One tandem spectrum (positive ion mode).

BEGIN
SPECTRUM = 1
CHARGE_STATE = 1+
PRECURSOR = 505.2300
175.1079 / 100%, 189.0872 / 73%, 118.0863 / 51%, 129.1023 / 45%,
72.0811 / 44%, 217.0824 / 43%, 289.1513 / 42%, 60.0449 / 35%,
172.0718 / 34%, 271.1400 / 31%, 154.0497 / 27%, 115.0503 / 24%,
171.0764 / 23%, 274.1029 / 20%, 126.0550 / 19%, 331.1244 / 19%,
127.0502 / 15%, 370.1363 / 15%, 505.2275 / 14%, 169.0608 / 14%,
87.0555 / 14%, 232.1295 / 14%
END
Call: By mass alone: 172.0718 C6H10N3O3+, 171.0764 C7H11N2O3+, 169.0608 C7H9N2O3+, 154.0497 C7H8NO3+, 129.1023 C6H13N2O+, 127.0502 C5H7N2O2+, 126.0550 C6H8NO2+, 118.0863 C5H12NO2+, 115.0503 C4H7N2O2+, 87.0555 C3H7N2O+, 72.0811 C4H10N+, 60.0449 C2H6NO+. It comes off at 0.4 min.

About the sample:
Source: Mus musculus
Instrument: Q Exactive
Study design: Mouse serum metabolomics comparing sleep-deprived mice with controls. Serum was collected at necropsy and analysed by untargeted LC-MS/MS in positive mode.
Material: serum
Treatment: control (no sleep deprivation)
Strain: C57BL/6N
Health: healthy
Extract: methanol-water (4:1)
Method: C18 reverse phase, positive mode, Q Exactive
Study: ONR Primary - plasma
